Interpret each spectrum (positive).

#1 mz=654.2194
moz:207.065 | intensity:1000 | id:C11H11O4+
moz:363.086 | intensity:373 | id:C21H15O6+
moz:193.050 | intensity:325 | id:C10H9O4+
moz:175.039 | intensity:305 | id:C10H7O3+
moz:381.096 | intensity:227
moz:191.070 | intensity:149 | id:C11H11O3+
moz:335.091 | intensity:131
moz:303.065 | intensity:130 | id:C19H11O4+
moz:147.044 | intensity:110 | id:C9H7O2+
moz:395.112 | intensity:101 | id:C22H19O7+
moz:331.060 | intensity:97 | id:C20H11O5+
moz:205.049 | intensity:93 | id:C11H9O4+
moz:177.055 | intensity:85 | id:C10H9O3+
moz:349.068 | intensity:80
moz:305.081 | intensity:67 | id:C19H13O4+
moz:321.074 | intensity:66
moz:569.142 | intensity:59
moz:165.055 | intensity:53 | id:C9H9O3+
moz:275.070 | intensity:46 | id:C18H11O3+
moz:307.096 | intensity:45
moz:149.060 | intensity:45 | id:C9H9O2+
moz:353.100 | intensity:42
Call: C33H36NO13+; most likely C33H32O13 as [M+NH4]+. No structure assigned. Estimated probability 0.88. RT 290 s.

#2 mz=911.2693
moz:467.132 | intensity:1000 | id:C23H24NaO9+
moz:435.105 | intensity:774 | id:C22H20NaO8+
moz:423.141 | intensity:343 | id:C22H24NaO7+
moz:379.151 | intensity:279 | id:C21H24NaO5+
moz:391.116 | intensity:205 | id:C21H20NaO6+
moz:198.029 | intensity:58
moz:261.073 | intensity:56 | id:C12H14NaO5+
moz:465.115 | intensity:53 | id:C32H17O4+
moz:469.143 | intensity:47
moz:229.047 | intensity:45 | id:C11H10NaO4+
Call: Best ion formula, uncertain: C46H48NaO18+. Estimated probability 0.81. RT 293 s.

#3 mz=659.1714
moz:453.115 | intensity:1000 | id:C31H17O4+
moz:421.089 | intensity:676 | id:C21H18NaO8+
moz:409.125 | intensity:365
moz:377.099 | intensity:346
moz:615.182 | intensity:342
moz:659.172 | intensity:305 | id:C33H32NaO13+ (precursor)
moz:229.047 | intensity:296 | id:C11H10NaO4+
moz:435.102 | intensity:245
moz:215.031 | intensity:225 | id:C10H8NaO4+
moz:627.146 | intensity:215
moz:202.060 | intensity:207 | id:C10H11NaO3+•
moz:436.109 | intensity:175
moz:451.098 | intensity:165
moz:246.049 | intensity:160
moz:231.063 | intensity:153 | id:C11H12NaO4+
moz:245.042 | intensity:146 | id:C11H10NaO5+
moz:230.055 | intensity:124 | id:C11H11NaO4+•
moz:247.059 | intensity:116 | id:C11H12NaO5+
moz:583.154 | intensity:97
moz:390.108 | intensity:96
moz:233.041 | intensity:89
moz:407.109 | intensity:86
moz:199.037 | intensity:82 | id:C10H8NaO3+
moz:228.039 | intensity:81
moz:214.023 | intensity:80
moz:452.104 | intensity:76
moz:207.065 | intensity:72 | id:C11H11O4+
moz:408.113 | intensity:64
Call: Best ion formula, uncertain: C33H32NaO13+. A better scan would help confirm this. Estimated probability 0.68. RT 294 s.

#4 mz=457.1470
moz:231.063 | intensity:1000 | id:C11H12NaO4+
moz:249.073 | intensity:579 | id:C11H14NaO5+
moz:199.036 | intensity:368 | id:C10H8NaO3+
moz:203.068 | intensity:91 | id:C10H12NaO3+
moz:213.052 | intensity:65 | id:C11H10NaO3+
Call: C22H26NaO9+; most likely C22H26O9 as [M+Na]+. No structure assigned. Estimated probability 0.82. RT 289 s.

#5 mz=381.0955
moz:303.065 | intensity:1000 | id:C19H11O4+ (loss of C2H6O3)
moz:363.086 | intensity:635 | id:C21H15O6+ (loss of H2O)
moz:275.070 | intensity:347
moz:331.060 | intensity:251 | id:C20H11O5+ (loss of CH6O2)
moz:307.095 | intensity:160
moz:335.091 | intensity:158 | id:C20H15O5+ (loss of CH2O2)
moz:247.075 | intensity:139
moz:321.075 | intensity:115
moz:381.093 | intensity:107
moz:353.101 | intensity:85
moz:293.081 | intensity:70 | id:C18H13O4+ (loss of C3H4O3)
moz:219.080 | intensity:65 | id:C16H11O+
moz:175.038 | intensity:62
moz:349.069 | intensity:58
moz:277.085 | intensity:47
moz:191.085 | intensity:46 | id:C15H11+
moz:305.080 | intensity:41 | id:C19H13O4+ (loss of C2H4O3)
Call: Best ion formula, uncertain: C21H17O7+. Estimated probability 0.66. RT 287 s.

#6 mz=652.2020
moz:205.049 | intensity:1000 | id:C11H9O4+
moz:335.091 | intensity:567 | id:C20H15O5+
moz:567.128 | intensity:515 | id:C32H23O10+ (loss of CH11NO3)
moz:207.065 | intensity:498 | id:C11H11O4+
moz:379.081 | intensity:371 | id:C21H15O7+
moz:361.070 | intensity:316 | id:C21H13O6+
moz:333.075 | intensity:270 | id:C20H13O5+
moz:395.112 | intensity:226 | id:C22H19O7+
moz:393.096 | intensity:219 | id:C22H17O7+
moz:351.086 | intensity:205 | id:C20H15O6+
moz:411.106 | intensity:171
moz:365.102 | intensity:168 | id:C21H17O6+
moz:319.060 | intensity:166 | id:C19H11O5+
moz:347.055 | intensity:166 | id:C20H11O6+
moz:363.086 | intensity:157
moz:421.092 | intensity:145 | id:C23H17O8+
moz:475.081 | intensity:144
moz:535.102 | intensity:138 | id:C31H19O9+
moz:191.034 | intensity:133 | id:C10H7O4+
moz:507.107 | intensity:130 | id:C30H19O8+
moz:193.050 | intensity:123 | id:C10H9O4+
moz:175.039 | intensity:122 | id:C10H7O3+
moz:585.138 | intensity:111 | id:C32H25O11+ (loss of CH9NO2)
moz:223.060 | intensity:110 | id:C11H11O5+
moz:389.065 | intensity:106 | id:C22H13O7+
moz:206.057 | intensity:102 | id:C11H10O4+•
moz:553.112 | intensity:90
moz:447.086 | intensity:89
Call: C33H34NO13+; most likely C33H30O13 as [M+NH4]+. No structure assigned. Estimated probability 0.88. RT 294 s.

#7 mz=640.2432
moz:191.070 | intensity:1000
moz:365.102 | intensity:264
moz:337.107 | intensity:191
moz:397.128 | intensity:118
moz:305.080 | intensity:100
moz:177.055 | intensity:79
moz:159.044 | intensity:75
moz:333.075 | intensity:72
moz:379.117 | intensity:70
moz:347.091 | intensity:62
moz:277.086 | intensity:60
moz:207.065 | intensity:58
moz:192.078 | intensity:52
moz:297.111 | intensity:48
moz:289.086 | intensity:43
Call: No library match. Candidate ion formulas, none certain: C30H44NO10P2+ (score 0.29, explains 96%); C39H34N3O6+ (score 0.14, explains 100%). RT 291 s.

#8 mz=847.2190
moz:229.047 | intensity:1000 | id:C11H10NaO4+
moz:391.115 | intensity:543 | id:C21H20NaO6+
moz:435.105 | intensity:144 | id:C22H20NaO8+
Call: Best ion formula, uncertain: C44H40NaO16+. This ion alone may not settle the call. Estimated probability 0.62. RT 289 s.

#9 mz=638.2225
moz:191.070 | intensity:1000 | id:C11H11O3+
moz:207.065 | intensity:249 | id:C11H11O4+
moz:365.102 | intensity:238 | id:C21H17O6+
moz:337.106 | intensity:130
moz:159.044 | intensity:128 | id:C10H7O2+
moz:305.080 | intensity:110 | id:C19H13O4+
moz:177.054 | intensity:107 | id:C10H9O3+
moz:175.039 | intensity:95 | id:C10H7O3+
moz:193.050 | intensity:94 | id:C10H9O4+
moz:333.076 | intensity:82 | id:C20H13O5+
moz:347.090 | intensity:68
moz:289.086 | intensity:62 | id:C19H13O3+
moz:397.129 | intensity:61 | id:C22H21O7+
moz:277.086 | intensity:55 | id:C18H13O3+
moz:388.107 | intensity:54
moz:192.077 | intensity:48
moz:319.095 | intensity:47
moz:363.086 | intensity:44 | id:C21H15O6+
moz:147.044 | intensity:42 | id:C9H7O2+
Call: C33H36NO12+; most likely C33H32O12 as [M+NH4]+. No structure assigned. Estimated probability 0.88. RT 288 s.

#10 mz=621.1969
moz:177.055 | intensity:1000 | id:C10H9O3+
moz:191.070 | intensity:609 | id:C11H11O3+
moz:149.060 | intensity:488 | id:C9H9O2+
moz:209.081 | intensity:328 | id:C11H13O4+
moz:207.065 | intensity:228 | id:C11H11O4+
moz:193.050 | intensity:144 | id:C10H9O4+
moz:175.039 | intensity:97 | id:C10H7O3+
moz:365.101 | intensity:74 | id:C21H17O6+
moz:159.044 | intensity:70 | id:C10H7O2+
moz:335.091 | intensity:61
moz:121.065 | intensity:56 | id:C8H9O+
moz:147.044 | intensity:53 | id:C9H7O2+
moz:383.113 | intensity:46 | id:C21H19O7+
moz:467.149 | intensity:46 | id:C29H23O6+
moz:465.134 | intensity:44
moz:525.156 | intensity:42 | id:C31H25O8+ (loss of C2H8O4)
moz:93.070 | intensity:40 | id:C7H9+
moz:481.167 | intensity:40 | id:C30H25O6+
Call: C33H33O12+; most likely C33H32O12 as [M+H]+. No structure assigned. This ion alone may not settle the call. Estimated probability 0.80. RT 295 s.

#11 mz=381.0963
moz:303.065 | intensity:1000 | id:C19H11O4+ (loss of C2H6O3)
moz:363.086 | intensity:670 | id:C21H15O6+ (loss of H2O)
moz:275.070 | intensity:320 | id:C18H11O3+
moz:331.060 | intensity:208 | id:C20H11O5+ (loss of CH6O2)
moz:307.096 | intensity:140
moz:247.075 | intensity:137 | id:C17H11O2+
moz:335.091 | intensity:114 | id:C20H15O5+ (loss of CH2O2)
moz:353.101 | intensity:66 | id:C20H17O6+ (loss of CO)
moz:219.080 | intensity:65 | id:C16H11O+
moz:381.094 | intensity:65 | id:C21H17O7+ (precursor)
moz:321.076 | intensity:42 | id:C19H13O5+ (loss of C2H4O2)
Call: Best ion formula, uncertain: C21H17O7+. Estimated probability 0.66. RT 293 s.

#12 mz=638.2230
moz:177.054 | intensity:1000 | id:C10H9O3+
moz:209.081 | intensity:513 | id:C11H13O4+
moz:191.070 | intensity:476 | id:C11H11O3+
moz:149.060 | intensity:444 | id:C9H9O2+
moz:365.101 | intensity:80 | id:C21H17O6+
moz:121.065 | intensity:52 | id:C8H9O+
moz:541.185 | intensity:43 | id:C32H29O8+ (loss of CH7NO4)
Call: C33H36NO12+; most likely C33H32O12 as [M+NH4]+. No structure assigned. Estimated probability 0.89. RT 294 s.

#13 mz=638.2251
moz:191.070 | intensity:1000 | id:C11H11O3+
moz:365.102 | intensity:321 | id:C21H17O6+
moz:337.107 | intensity:160 | id:C20H17O5+
moz:207.065 | intensity:152 | id:C11H11O4+
moz:305.080 | intensity:128 | id:C19H13O4+
moz:159.044 | intensity:106 | id:C10H7O2+
moz:289.086 | intensity:85 | id:C19H13O3+
moz:177.055 | intensity:82 | id:C10H9O3+
moz:397.128 | intensity:73 | id:C22H21O7+
moz:333.075 | intensity:70
moz:277.086 | intensity:68 | id:C18H13O3+
moz:175.039 | intensity:60 | id:C10H7O3+
moz:192.078 | intensity:57
moz:193.049 | intensity:57 | id:C10H9O4+
moz:309.111 | intensity:53
moz:319.095 | intensity:52
moz:179.071 | intensity:51 | id:C10H11O3+
moz:347.091 | intensity:48 | id:C21H15O5+
moz:379.119 | intensity:46 | id:C22H19O6+
moz:363.087 | intensity:46 | id:C21H15O6+
Call: C33H36NO12+; most likely C33H32O12 as [M+NH4]+. No structure assigned. Estimated probability 0.87. RT 290 s.

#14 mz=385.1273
moz:325.106 | intensity:1000
moz:353.101 | intensity:996
moz:265.086 | intensity:856 | id:C17H13O3+
moz:205.049 | intensity:721 | id:C11H9O4+
moz:293.081 | intensity:720 | id:C18H13O4+ (loss of C3H8O3)
moz:385.128 | intensity:650 | id:C21H21O7+ (precursor)
moz:307.099 | intensity:574
moz:147.044 | intensity:561 | id:C9H7O2+
moz:297.112 | intensity:504 | id:C18H17O4+ (loss of C3H4O3)
moz:237.091 | intensity:452 | id:C16H13O2+
moz:321.076 | intensity:428 | id:C19H13O5+ (loss of C2H8O2)
moz:335.092 | intensity:392 | id:C20H15O5+ (loss of CH6O2)
moz:275.070 | intensity:265 | id:C18H11O3+
moz:283.096 | intensity:221
moz:119.049 | intensity:205 | id:C8H7O+
moz:207.064 | intensity:177
moz:247.076 | intensity:174 | id:C17H11O2+
moz:279.103 | intensity:173 | id:C18H15O3+
moz:209.096 | intensity:168 | id:C15H13O+
moz:179.071 | intensity:138 | id:C10H11O3+
moz:303.066 | intensity:129 | id:C19H11O4+ (loss of C2H10O3)
moz:371.114 | intensity:127 | id:C20H19O7+ (loss of CH2)
moz:251.072 | intensity:122 | id:C16H11O3+
moz:219.082 | intensity:120 | id:C16H11O+
moz:161.060 | intensity:109 | id:C10H9O2+
moz:309.112 | intensity:107 | id:C19H17O4+ (loss of C2H4O3)
moz:367.102 | intensity:105
moz:311.091 | intensity:102 | id:C18H15O5+ (loss of C3H6O2)
Call: Composition C21H21O7+; not identified further. Estimated probability 0.99. RT 291 s.

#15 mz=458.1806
moz:337.107 | intensity:1000 | id:C20H17O5+
moz:309.112 | intensity:534 | id:C19H17O4+
moz:207.065 | intensity:336 | id:C11H11O4+
moz:249.074 | intensity:144
moz:231.062 | intensity:84
moz:277.086 | intensity:82 | id:C18H13O3+
moz:81.071 | intensity:73 | id:C6H9+
moz:232.066 | intensity:66
moz:123.117 | intensity:59 | id:C9H15+
moz:221.096 | intensity:55 | id:C16H13O+
moz:175.039 | intensity:47 | id:C10H7O3+
Call: C24H28NO8+; most likely C24H24O8 as [M+NH4]+. No structure assigned. A better scan would help confirm this. Estimated probability 0.81. RT 288 s.

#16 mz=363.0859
moz:303.065 | intensity:1000 | id:C19H11O4+ (loss of C2H4O2)
moz:363.086 | intensity:579 | id:C21H15O6+ (precursor)
moz:275.070 | intensity:281 | id:C18H11O3+ (loss of C3H4O3)
moz:331.060 | intensity:166 | id:C20H11O5+ (loss of CH4O)
moz:247.075 | intensity:112 | id:C17H11O2+
Call: Best ion formula, uncertain: C21H15O6+. Estimated probability 0.81. RT 293 s.

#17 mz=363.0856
moz:303.065 | intensity:1000 | id:C19H11O4+ (loss of C2H4O2)
moz:363.086 | intensity:516 | id:C21H15O6+ (precursor)
moz:275.070 | intensity:273 | id:C18H11O3+ (loss of C3H4O3)
moz:331.060 | intensity:174 | id:C20H11O5+ (loss of CH4O)
moz:247.075 | intensity:119 | id:C17H11O2+
moz:335.091 | intensity:42
Call: Best ion formula, uncertain: C21H15O6+. Estimated probability 0.81. RT 287 s.

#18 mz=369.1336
moz:309.112 | intensity:1000 | id:C19H17O4+ (loss of C2H4O2)
moz:337.106 | intensity:647
moz:249.091 | intensity:417 | id:C17H13O2+
moz:277.086 | intensity:414 | id:C18H13O3+ (loss of C3H8O3)
moz:221.096 | intensity:319 | id:C16H13O+
moz:281.117 | intensity:168 | id:C18H17O3+ (loss of C3H4O3)
moz:291.101 | intensity:164 | id:C19H15O3+ (loss of C2H6O3)
moz:305.080 | intensity:157
moz:267.102 | intensity:136 | id:C17H15O3+
moz:191.070 | intensity:130 | id:C11H11O3+
moz:193.101 | intensity:102 | id:C15H13+
moz:369.134 | intensity:97 | id:C21H21O6+ (precursor)
moz:233.096 | intensity:94 | id:C17H13O+
moz:231.081 | intensity:88 | id:C17H11O+
moz:295.096 | intensity:73 | id:C18H15O4+ (loss of C3H6O2)
moz:293.117 | intensity:71 | id:C19H17O3+ (loss of C2H4O3)
moz:323.128 | intensity:71 | id:C20H19O4+ (loss of CH2O2)
moz:235.075 | intensity:70 | id:C16H11O2+
moz:319.097 | intensity:65 | id:C20H15O4+ (loss of CH6O2)
moz:259.076 | intensity:61 | id:C18H11O2+
moz:261.092 | intensity:58 | id:C18H13O2+
moz:234.036 | intensity:55
moz:179.085 | intensity:52 | id:C14H11+
moz:237.090 | intensity:50
moz:263.070 | intensity:47 | id:C17H11O3+
moz:205.101 | intensity:47 | id:C16H13+
moz:189.055 | intensity:43 | id:C11H9O3+
moz:149.060 | intensity:42 | id:C9H9O2+
Call: C21H21O6+; most likely C21H20O6 as [M+H]+. No structure assigned. Estimated probability 0.74. RT 289 s.

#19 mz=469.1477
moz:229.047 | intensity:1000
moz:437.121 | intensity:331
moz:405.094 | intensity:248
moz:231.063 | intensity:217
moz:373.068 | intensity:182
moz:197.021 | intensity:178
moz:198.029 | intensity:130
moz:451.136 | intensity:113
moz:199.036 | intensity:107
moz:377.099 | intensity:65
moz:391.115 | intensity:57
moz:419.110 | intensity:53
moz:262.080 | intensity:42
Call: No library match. Candidate ion formulas, none certain: C23H26NaO9+ (score 0.21, explains 88%). RT 288 s.

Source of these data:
Organism or sample type: Stachytarpheta cayennensis
MS platform: Q Exactive
Sample: material: plant; method: C18 reverse phase, positive mode, Q Exactive; latitude and longitude as deposited: 21.64 N, 158.05 W; extract: methanol-water (4:1)
Study: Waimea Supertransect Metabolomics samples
